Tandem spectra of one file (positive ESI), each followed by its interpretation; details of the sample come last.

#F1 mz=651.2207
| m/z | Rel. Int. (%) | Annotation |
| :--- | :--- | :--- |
| 337.1031 | 100 |  |
| 338.1061 | 23 |  |
| 339.1038 | 12 |  |
| 293.2062 | 9 |  |
| 224.1000 | 8 |  |
| 425.0582 | 8 |  |
| 334.1574 | 8 |  |
| 312.1416 | 7 |  |
| 229.1602 | 7 |  |
| 337.1565 | 7 | C23H22NaO+ |
| 345.1142 | 7 |  |
| 629.2043 | 7 |  |
| 291.0183 | 7 |  |
| 120.0811 | 7 |  |
| 173.0199 | 7 | C8H6NaO3+ |
| 468.0258 | 7 |  |
| 142.9540 | 7 |  |
| 215.0575 | 7 |  |
| 299.0900 | 7 |  |
| 185.8632 | 6 |  |
| 475.0808 | 6 | C27H16NaO7+ |
| 118.0897 | 6 |  |
| 180.0956 | 6 |  |
| 173.9861 | 6 |  |
| 183.1011 | 6 | C10H15O3+ |
| 377.0044 | 6 |  |
| 261.1415 | 6 |  |
| 281.0140 | 6 |  |
Best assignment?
[2M+Na]+ of C18H18O5; best candidate, uncertain: Diethylene glycol dibenzoate, O=C(OCCOCCOC(=O)c1ccccc1)c1ccccc1. Another ion of the same compound would help confirm this. Estimated probability 0.61. It comes off at 1.0 min.

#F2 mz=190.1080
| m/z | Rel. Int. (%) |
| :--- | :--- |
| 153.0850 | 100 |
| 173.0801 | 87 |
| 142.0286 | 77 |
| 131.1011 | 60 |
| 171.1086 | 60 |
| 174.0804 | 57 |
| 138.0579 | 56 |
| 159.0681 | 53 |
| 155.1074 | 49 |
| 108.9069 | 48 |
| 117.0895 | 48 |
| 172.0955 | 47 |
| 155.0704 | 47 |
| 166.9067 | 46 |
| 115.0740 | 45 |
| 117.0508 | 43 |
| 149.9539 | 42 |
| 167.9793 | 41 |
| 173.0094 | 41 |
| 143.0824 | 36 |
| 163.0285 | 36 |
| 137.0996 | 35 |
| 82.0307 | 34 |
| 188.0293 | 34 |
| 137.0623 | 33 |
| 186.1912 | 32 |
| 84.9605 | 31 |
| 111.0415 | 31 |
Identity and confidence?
Tentative composition C8H16NO4+. Much of the strong signal is not assigned to this ion. It comes off at 1.2 min.

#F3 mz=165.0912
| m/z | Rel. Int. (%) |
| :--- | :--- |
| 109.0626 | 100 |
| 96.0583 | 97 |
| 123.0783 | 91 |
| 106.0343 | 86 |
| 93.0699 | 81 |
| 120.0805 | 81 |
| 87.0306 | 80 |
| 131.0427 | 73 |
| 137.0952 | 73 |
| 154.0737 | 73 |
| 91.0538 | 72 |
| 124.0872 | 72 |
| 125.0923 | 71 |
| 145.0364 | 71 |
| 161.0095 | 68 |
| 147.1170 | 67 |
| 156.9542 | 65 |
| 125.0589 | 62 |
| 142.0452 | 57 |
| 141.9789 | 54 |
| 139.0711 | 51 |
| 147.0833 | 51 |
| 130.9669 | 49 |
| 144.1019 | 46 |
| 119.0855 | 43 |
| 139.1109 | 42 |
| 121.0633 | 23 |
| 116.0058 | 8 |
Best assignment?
Neutral losses: CO to 137.0952, CH2O2 to 119.0855. Small ions: 120.0805 C8H10N+, 119.0855 C9H11+, 93.0699 C7H9+, 91.0538 C7H7+. Commonly read as 120.0805 (phenylalanine immonium), 91.0538 (benzyl or tropylium), though other structures fit. It comes off at 1.6 min.

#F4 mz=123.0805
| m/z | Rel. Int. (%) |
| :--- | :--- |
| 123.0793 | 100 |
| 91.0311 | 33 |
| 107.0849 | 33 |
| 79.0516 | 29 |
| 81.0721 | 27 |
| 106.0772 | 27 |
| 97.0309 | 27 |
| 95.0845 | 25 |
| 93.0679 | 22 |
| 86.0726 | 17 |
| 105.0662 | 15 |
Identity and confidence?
C8H11O+; most likely C8H10O as [M+H]+. No structure assigned. It comes off at 1.9 min.

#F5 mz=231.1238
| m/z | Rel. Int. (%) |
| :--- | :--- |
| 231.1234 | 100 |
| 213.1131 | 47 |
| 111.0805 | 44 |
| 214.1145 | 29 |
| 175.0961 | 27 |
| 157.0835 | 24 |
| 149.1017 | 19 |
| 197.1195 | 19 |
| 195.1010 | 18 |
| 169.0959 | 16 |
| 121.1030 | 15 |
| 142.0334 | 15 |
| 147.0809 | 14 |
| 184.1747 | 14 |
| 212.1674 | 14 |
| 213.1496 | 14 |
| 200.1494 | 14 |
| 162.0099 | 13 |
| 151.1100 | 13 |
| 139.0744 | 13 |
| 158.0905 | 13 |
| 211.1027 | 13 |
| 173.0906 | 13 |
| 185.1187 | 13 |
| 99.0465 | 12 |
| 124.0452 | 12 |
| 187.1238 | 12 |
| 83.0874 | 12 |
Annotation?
Neutral losses: H2O to 213.1131, CH2O2 to 185.1187. It comes off at 2.6 min.

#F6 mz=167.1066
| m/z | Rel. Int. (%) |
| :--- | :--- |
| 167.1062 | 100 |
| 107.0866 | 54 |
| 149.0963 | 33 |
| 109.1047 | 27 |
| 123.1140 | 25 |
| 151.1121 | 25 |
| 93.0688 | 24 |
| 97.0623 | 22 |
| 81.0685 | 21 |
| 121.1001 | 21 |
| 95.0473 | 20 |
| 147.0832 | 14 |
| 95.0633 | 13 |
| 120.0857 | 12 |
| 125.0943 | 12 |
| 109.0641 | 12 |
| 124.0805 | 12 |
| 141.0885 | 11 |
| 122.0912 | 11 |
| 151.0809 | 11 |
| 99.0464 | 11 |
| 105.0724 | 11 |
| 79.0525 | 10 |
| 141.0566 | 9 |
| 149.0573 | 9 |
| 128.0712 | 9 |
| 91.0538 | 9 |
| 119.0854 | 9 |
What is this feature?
The ion is C10H15O2+. This scan alone may not settle the call. It comes off at 2.7 min.

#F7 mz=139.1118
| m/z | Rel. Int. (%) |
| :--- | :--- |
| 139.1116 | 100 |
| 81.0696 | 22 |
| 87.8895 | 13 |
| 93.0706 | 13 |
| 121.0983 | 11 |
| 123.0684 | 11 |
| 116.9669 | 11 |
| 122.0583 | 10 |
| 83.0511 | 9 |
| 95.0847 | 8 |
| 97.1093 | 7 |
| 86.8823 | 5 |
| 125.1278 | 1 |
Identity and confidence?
The ion is C9H15O+. It comes off at 3.2 min.

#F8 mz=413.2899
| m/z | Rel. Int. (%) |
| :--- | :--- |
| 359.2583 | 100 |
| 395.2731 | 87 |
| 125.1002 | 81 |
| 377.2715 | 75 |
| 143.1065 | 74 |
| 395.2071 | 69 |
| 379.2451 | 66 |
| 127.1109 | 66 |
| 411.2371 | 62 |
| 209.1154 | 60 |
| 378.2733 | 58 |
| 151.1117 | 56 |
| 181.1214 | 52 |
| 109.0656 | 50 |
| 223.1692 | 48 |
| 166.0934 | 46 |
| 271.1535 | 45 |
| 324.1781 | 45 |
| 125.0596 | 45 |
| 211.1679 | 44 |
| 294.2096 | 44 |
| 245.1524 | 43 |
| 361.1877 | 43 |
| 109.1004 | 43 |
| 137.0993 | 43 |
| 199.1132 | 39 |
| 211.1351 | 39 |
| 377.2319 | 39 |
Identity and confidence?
Tentative composition C23H41O6+. It comes off at 3.7 min.

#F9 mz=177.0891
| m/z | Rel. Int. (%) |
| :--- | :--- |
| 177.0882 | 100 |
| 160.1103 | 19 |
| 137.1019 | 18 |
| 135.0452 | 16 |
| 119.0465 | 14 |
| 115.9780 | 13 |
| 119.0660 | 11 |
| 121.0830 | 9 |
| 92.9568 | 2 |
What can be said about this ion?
The ion is C9H14NaO2+. Another ion of the same compound would help confirm this. It comes off at 4.3 min.

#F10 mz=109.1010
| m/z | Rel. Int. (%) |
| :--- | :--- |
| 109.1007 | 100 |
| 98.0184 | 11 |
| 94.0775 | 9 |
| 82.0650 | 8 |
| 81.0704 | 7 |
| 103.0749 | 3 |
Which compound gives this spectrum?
Tentative composition C8H13+. Possibly formed in the source. It comes off at 4.3 min.

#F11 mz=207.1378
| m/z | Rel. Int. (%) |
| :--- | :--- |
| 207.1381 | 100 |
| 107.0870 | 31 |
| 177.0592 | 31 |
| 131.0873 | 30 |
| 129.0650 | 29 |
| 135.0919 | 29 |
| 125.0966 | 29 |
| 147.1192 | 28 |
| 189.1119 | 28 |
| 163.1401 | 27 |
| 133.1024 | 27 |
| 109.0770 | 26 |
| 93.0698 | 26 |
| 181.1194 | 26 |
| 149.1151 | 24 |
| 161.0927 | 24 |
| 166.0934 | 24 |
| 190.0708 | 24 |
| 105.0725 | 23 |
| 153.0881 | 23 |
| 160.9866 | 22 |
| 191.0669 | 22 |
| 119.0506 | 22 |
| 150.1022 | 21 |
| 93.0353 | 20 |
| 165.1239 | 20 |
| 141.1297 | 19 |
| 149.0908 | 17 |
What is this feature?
Tentative composition C13H19O2+. Much of the strong signal is not assigned to this ion. It comes off at 4.5 min.

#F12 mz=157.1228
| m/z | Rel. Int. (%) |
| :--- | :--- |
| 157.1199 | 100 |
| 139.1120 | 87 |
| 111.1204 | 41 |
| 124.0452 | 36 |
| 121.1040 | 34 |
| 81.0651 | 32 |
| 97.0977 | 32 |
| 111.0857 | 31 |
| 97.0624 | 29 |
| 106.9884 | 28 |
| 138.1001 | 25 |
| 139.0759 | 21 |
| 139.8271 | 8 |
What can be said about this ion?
Neutral losses: H2O to 139.1120. Small ions: 139.1120 C9H15O+. It comes off at 4.6 min.

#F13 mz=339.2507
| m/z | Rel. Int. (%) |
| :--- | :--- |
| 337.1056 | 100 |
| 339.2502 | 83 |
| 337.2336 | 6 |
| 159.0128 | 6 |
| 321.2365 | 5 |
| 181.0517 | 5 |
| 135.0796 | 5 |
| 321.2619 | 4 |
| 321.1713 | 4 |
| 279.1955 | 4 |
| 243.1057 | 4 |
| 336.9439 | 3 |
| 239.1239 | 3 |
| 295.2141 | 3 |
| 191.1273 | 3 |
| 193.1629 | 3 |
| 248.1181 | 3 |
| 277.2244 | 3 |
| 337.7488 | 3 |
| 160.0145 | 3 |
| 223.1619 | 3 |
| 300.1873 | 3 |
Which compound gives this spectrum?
Tentative composition C18H36NaO4+. Another ion of the same compound would help confirm this. It comes off at 5.7 min.

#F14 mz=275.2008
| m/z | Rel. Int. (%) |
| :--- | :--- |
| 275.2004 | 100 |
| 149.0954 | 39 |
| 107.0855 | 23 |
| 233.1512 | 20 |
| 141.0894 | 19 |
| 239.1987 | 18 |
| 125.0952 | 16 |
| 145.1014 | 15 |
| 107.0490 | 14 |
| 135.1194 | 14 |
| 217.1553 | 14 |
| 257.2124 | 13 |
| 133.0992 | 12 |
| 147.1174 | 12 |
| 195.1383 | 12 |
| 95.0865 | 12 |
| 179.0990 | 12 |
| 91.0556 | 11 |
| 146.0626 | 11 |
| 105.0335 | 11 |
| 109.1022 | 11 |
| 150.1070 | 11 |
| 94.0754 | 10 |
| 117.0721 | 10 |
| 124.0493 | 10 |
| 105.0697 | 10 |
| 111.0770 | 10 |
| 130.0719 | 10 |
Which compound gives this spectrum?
The ion is C18H27O2+. It comes off at 5.9 min.

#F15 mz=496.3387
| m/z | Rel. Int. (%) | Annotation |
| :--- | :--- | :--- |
| 184.0736 | 100 | C5H15NO4P+ |
| 496.3383 | 36 | C24H51NO7P+ (precursor) |
| 185.0770 | 7 |  |
| 478.3278 | 5 | C24H49NO6P+ (H2O lost) |
| 285.1841 | 4 |  |
| 175.1150 | 3 |  |
Annotation?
Tentative composition C24H51NO7P+. Estimated probability 0.63. It comes off at 6.0 min.

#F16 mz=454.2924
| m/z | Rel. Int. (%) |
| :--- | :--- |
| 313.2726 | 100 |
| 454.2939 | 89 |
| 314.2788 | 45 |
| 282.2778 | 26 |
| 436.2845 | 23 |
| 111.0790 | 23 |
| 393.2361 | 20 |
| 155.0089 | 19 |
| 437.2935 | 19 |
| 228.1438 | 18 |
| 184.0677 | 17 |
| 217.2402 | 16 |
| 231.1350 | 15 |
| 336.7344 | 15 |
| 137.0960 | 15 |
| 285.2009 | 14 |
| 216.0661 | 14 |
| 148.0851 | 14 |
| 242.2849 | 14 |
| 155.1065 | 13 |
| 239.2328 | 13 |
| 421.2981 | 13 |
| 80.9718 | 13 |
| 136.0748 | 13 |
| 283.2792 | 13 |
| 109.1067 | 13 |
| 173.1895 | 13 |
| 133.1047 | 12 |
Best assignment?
Tentative composition C21H45NO7P+. This scan alone may not settle the call. It comes off at 6.0 min.

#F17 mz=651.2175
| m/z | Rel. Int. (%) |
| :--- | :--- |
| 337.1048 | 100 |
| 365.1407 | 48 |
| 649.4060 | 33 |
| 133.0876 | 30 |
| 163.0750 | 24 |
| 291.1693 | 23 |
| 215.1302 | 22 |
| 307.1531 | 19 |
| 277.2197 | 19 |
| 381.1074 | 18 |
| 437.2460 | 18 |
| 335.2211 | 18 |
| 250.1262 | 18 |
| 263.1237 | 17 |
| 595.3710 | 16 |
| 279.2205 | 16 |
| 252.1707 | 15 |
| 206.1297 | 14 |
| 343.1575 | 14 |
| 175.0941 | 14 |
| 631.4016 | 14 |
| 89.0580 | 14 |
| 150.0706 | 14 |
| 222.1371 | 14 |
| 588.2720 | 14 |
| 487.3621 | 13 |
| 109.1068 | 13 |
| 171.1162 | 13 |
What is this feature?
Small ions: 171.1162 C13H15+. It comes off at 6.1 min.

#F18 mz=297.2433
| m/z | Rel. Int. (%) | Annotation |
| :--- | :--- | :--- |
| 183.1389 | 100 | C11H19O2+ |
| 279.2321 | 88 | C18H31O2+ (H2O lost) |
| 169.1209 | 39 |  |
| 251.2372 | 32 | C17H31O+ (CH2O2 lost) |
| 169.1589 | 31 | C11H21O+ |
| 95.0851 | 19 | C7H11+ |
| 280.2363 | 18 |  |
| 184.1426 | 16 |  |
| 123.1180 | 15 |  |
| 109.0997 | 14 |  |
| 81.0695 | 13 | C6H9+ |
| 141.1256 | 12 |  |
| 297.2442 | 11 | C18H33O3+ (precursor) |
| 155.1433 | 8 | C10H19O+ |
| 135.1183 | 8 |  |
| 139.1122 | 7 | C9H15O+ |
| 262.2257 | 7 |  |
| 233.2253 | 6 | C17H29+ (CH2O2 + H2O lost) |
| 261.2183 | 6 |  |
| 121.1007 | 6 | C9H13+ |
| 137.1324 | 6 | C10H17+ |
| 111.0770 | 6 |  |
| 281.2475 | 5 |  |
| 177.1635 | 5 | C13H21+ |
| 170.1267 | 5 |  |
| 170.1629 | 5 |  |
| 277.2143 | 5 |  |
| 119.0859 | 5 | C9H11+ |
Best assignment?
C18H33O3+; most likely C18H32O3 as [M+H]+. No structure assigned. Estimated probability 0.87. It comes off at 6.4 min.

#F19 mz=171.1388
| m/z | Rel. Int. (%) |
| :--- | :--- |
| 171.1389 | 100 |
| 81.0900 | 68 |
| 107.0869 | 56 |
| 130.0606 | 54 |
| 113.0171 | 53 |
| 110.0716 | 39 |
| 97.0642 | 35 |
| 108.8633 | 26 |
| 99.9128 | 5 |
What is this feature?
Tentative composition C10H19O2+. This scan alone may not settle the call. It comes off at 7.5 min.

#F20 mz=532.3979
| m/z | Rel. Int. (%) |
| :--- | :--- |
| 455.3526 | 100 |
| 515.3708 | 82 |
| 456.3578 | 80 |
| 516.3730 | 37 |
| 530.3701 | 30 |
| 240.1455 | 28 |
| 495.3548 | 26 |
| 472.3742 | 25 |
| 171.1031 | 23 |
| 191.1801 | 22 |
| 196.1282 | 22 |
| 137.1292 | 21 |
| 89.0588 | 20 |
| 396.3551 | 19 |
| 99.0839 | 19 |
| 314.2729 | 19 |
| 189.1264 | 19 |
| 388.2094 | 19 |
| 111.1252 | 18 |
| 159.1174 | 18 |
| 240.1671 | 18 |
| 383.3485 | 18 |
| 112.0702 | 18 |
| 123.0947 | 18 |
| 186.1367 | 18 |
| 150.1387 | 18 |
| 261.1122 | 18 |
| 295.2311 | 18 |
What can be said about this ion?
Neutral losses: NH3 to 515.3708, C2H4O2 to 472.3742. Small ions: 159.1174 C12H15+, 89.0588 C4H9O2+. Commonly read as 89.0588 (polyethylene glycol unit), though other structures fit. It comes off at 8.0 min.

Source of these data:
Organism: Homo sapiens
Instrument: maXis
Preparation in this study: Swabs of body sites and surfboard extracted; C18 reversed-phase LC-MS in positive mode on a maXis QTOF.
Sample: material: skin swab: Mouth; method: C18 reversed phase, positive mode, maXis
Study: Surferbiome Ireland
Tags: surfer, american gut
